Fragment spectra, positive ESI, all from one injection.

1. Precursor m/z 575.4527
199.1685: 100 "C12H23O2+", 227.1993: 70 "C14H27O2+", 255.2320: 55 "C16H31O2+", 171.1365: 49 "C10H19O2+", 228.2062: 27, 86.0606: 12, 131.0986: 11, 200.1749: 11, 339.3218: 8, 172.1443: 7, 233.1737: 7 "C12H25O4+", 573.3642: 6, 572.4429: 6, 573.4154: 6, 387.3112: 5 "C22H43O5+", 311.2936: 5 "C20H39O2+", 256.2310: 5, 175.1215: 5, 335.2425: 4 "C17H35O6+", 117.0854: 4
Call: Tentative composition C32H63O8+. RT = 527 s.
Candidates for C32H62O8 [M+H]+, with the chance of each: CCCCCCCCCCCCCC(=O)OCCOCCOCCOCCOCCOC(=O)CCCCCCC (in silico): 16% | something else: 84%

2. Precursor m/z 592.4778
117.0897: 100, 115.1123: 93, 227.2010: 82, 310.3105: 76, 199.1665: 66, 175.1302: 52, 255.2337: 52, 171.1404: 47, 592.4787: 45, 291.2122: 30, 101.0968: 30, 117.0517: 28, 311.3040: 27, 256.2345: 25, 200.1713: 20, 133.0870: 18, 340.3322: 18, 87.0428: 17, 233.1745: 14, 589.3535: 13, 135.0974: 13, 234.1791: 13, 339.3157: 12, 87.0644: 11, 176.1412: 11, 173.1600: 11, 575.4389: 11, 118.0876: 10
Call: Tentative composition C32H66NO8+. A better scan would help confirm this. RT = 527 s

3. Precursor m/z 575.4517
199.1694: 100 "C12H23O2+", 227.1994: 98 "C14H27O2+", 171.1365: 75 "C10H19O2+", 255.2312: 50 "C16H31O2+", 175.1349: 21, 86.0603: 15, 200.1733: 15, 228.2048: 11, 117.0910: 10 "C6H13O2+", 233.1769: 10, 573.3868: 9, 311.3034: 9, 278.1989: 8, 247.1832: 8, 399.4120: 8, 144.1004: 7, 233.1472: 7, 573.3422: 7, 573.9339: 7, 254.1258: 6, 357.3145: 6, 473.2286: 6, 339.3234: 6 "C22H43O2+", 177.1084: 6, 253.2723: 6, 202.1364: 5, 160.1315: 5, 95.0894: 5
Call: The ion is C32H63O8+. A better scan would help confirm this. RT = 527 s.
Candidates for C32H62O8 [M+H]+, with the chance of each: CCCCCCCCCCCC(=O)OCCOCCOCCOCCOCCOC(=O)CCCCCCCCC: 10% | something else: 90%

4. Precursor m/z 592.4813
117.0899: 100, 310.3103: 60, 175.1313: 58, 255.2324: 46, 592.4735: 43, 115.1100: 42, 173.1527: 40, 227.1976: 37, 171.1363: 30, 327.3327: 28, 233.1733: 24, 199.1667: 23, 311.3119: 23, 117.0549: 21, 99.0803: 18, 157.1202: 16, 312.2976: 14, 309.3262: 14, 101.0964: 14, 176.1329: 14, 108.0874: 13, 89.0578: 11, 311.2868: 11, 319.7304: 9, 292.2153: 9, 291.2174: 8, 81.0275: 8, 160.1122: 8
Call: Tentative composition C32H66NO8+. A better scan would help confirm this. RT = 528 s

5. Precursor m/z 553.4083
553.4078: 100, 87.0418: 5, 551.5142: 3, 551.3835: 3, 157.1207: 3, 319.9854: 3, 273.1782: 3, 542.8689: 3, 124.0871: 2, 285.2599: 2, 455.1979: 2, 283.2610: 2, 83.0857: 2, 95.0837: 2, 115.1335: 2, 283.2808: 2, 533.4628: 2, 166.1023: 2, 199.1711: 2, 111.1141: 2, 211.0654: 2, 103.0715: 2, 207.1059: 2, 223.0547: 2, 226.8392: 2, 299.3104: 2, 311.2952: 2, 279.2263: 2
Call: Tentative composition C30H58NaO7+. This ion alone may not settle the call. RT = 528 s

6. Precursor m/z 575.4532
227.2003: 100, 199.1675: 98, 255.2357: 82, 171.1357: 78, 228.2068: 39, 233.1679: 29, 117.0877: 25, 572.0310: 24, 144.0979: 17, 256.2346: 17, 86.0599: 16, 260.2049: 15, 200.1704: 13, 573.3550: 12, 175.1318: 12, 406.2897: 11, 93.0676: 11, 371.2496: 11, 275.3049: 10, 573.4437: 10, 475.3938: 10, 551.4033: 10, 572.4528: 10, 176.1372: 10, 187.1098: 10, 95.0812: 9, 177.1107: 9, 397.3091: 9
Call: Tentative composition C32H63O8+. A better scan would help confirm this. Much of the strong signal is not assigned to this ion. RT = 528 s

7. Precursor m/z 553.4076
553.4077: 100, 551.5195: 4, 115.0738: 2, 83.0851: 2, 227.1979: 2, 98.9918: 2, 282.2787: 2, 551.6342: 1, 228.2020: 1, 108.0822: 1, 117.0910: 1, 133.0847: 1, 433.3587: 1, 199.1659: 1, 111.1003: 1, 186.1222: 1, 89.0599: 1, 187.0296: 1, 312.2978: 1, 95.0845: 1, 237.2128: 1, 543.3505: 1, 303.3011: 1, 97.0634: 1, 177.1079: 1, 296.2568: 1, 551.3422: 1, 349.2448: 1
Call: Tentative composition C30H58NaO7+. This ion alone may not settle the call. RT = 529 s

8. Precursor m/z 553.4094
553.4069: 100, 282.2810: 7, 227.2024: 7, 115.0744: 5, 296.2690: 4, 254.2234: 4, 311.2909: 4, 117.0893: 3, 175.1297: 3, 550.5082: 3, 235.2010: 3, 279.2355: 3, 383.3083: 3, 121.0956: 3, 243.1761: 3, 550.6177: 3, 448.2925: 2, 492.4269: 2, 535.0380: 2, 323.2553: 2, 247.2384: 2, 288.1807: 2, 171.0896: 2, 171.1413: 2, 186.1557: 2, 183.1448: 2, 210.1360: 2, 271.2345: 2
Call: Tentative composition C30H58NaO7+. This ion alone may not settle the call. RT = 530 s

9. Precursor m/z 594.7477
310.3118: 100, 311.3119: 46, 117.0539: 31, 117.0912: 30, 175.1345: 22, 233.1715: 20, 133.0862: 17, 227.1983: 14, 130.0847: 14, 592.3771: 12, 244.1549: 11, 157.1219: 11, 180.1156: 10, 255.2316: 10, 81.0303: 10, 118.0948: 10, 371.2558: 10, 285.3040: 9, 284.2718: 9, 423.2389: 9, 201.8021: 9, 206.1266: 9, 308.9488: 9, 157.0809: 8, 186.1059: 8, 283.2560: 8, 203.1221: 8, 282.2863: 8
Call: By mass alone: 133.0862 C6H13O3+, 117.0912 C6H13O2+, 117.0539 C5H9O3+. Commonly read as 133.0862 (polyethylene glycol unit), though other structures fit. No confident formula. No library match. RT = 531 s

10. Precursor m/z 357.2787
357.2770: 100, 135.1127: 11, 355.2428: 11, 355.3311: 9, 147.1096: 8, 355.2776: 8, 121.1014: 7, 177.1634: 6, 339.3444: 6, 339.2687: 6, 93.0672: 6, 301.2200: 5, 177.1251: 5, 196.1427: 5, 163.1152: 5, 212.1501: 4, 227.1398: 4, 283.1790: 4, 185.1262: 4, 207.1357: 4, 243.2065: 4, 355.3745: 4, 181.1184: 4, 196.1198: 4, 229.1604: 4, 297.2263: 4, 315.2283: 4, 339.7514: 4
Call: Tentative composition C24H37O2+. RT = 538 s

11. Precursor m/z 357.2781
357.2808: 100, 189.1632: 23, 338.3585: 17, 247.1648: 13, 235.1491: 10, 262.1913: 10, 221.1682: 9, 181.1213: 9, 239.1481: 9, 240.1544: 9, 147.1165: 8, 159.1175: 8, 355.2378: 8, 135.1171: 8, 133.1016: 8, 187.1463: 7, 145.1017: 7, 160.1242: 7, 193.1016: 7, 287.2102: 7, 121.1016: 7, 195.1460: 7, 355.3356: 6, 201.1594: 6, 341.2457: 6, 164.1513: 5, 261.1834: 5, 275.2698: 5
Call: By mass alone: 159.1175 C12H15+, 147.1165 C11H15+, 145.1017 C11H13+, 135.1171 C10H15+, 133.1016 C10H13+, 121.1016 C9H13+. No confident formula. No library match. RT = 539 s

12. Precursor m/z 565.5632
282.2777: 100 "C18H36NO+", 310.3079: 73 "C20H40NO+", 565.5681: 72 "C36H73N2O2+ precursor", 327.3354: 30 "C20H43N2O+", 117.0908: 25 "C6H13O2+", 563.3641: 21, 283.2925: 16, 175.1350: 16 "C12H17N+•", 309.3318: 15, 101.0969: 15 "C6H13O+", 233.1725: 15, 227.2031: 14, 299.3037: 14 "C18H39N2O+", 562.3339: 13, 291.2149: 12, 298.2050: 11, 311.3051: 11 "C19H39N2O+", 312.3294: 11, 234.1788: 11, 279.2272: 10, 115.0777: 9, 89.0592: 8, 257.2328: 8, 135.0963: 7, 531.3826: 7, 301.3120: 6, 563.9098: 6, 300.2891: 6 "C18H38NO2+"
Call: [M+H]+ of C36H72N2O2; probably N-[2-(hexadecanoylamino)ethyl]octadecanamide, CCCCCCCCCCCCCCCCCC(=O)NCCNC(=O)CCCCCCCCCCCCCCC or a near isomer. Likely class: Fatty Acyls. A better scan would help confirm this. RT = 542 s.
Candidates for C36H72N2O2 [M+H]+, with the chance of each: N-[2-(hexadecanoylamino)ethyl]octadecanamide, CCCCCCCCCCCCCCCCCC(=O)NCCNC(=O)CCCCCCCCCCCCCCC: 73% | something else: 27%

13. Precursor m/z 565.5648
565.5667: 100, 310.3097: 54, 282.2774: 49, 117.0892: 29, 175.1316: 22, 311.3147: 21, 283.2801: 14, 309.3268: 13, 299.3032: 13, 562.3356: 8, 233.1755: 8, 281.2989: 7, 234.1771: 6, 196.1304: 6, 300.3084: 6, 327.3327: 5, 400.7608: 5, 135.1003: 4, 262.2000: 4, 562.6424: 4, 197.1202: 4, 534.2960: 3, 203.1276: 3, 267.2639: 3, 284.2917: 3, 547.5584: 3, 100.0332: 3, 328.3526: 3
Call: The ion is C36H73N2O2+. A better scan would help confirm this. RT = 543 s

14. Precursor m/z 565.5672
565.5670: 100 "C36H73N2O2+ precursor", 310.3108: 70 "C20H40NO+", 282.2798: 61 "C18H36NO+", 281.2955: 18 "C18H37N2+", 327.3357: 18 "C20H43N2O+", 299.3053: 15 "C18H39N2O+", 283.2834: 13, 311.3138: 12, 309.3253: 11 "C20H41N2+", 175.1328: 8, 117.0905: 7 "C6H13O2+", 146.1125: 5, 328.3399: 5
Call: [M+H]+ of C36H72N2O2; probably N-[2-(hexadecanoylamino)ethyl]octadecanamide, CCCCCCCCCCCCCCCCCC(=O)NCCNC(=O)CCCCCCCCCCCCCCC or a near isomer. RT = 548 s.
Candidates for C36H72N2O2 [M+H]+, with the chance of each: N-[2-(hexadecanoylamino)ethyl]octadecanamide, CCCCCCCCCCCCCCCCCC(=O)NCCNC(=O)CCCCCCCCCCCCCCC: 72% | something else: 28%

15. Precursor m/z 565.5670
565.5669: 100 "C36H73N2O2+ precursor", 282.2782: 58 "C18H36NO+", 310.3100: 53 "C20H40NO+", 299.3059: 14 "C18H39N2O+", 283.2825: 13, 311.3135: 12, 309.3250: 12 "C20H41N2+", 327.3370: 12 "C20H43N2O+", 281.2945: 11 "C18H37N2+", 117.0901: 6 "C6H13O2+", 175.1323: 5, 300.3073: 4, 328.3385: 4
Call: [M+H]+ of C36H72N2O2; probably N-[2-(hexadecanoylamino)ethyl]octadecanamide, CCCCCCCCCCCCCCCCCC(=O)NCCNC(=O)CCCCCCCCCCCCCCC or a near isomer. Likely class: Fatty Acyls. RT = 549 s.
Candidates for C36H72N2O2 [M+H]+, with the chance of each: N-[2-(hexadecanoylamino)ethyl]octadecanamide, CCCCCCCCCCCCCCCCCC(=O)NCCNC(=O)CCCCCCCCCCCCCCC: 73% | something else: 27%

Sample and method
Organism: Homo sapiens
Acquired on: maXis
Preparation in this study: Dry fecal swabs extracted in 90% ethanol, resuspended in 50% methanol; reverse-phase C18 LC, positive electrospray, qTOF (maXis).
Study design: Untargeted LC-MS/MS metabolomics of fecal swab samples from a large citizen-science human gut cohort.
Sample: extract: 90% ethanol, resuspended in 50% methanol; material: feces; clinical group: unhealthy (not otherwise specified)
Study: AmericanGut3K dataset
Tags: Fecal
Repository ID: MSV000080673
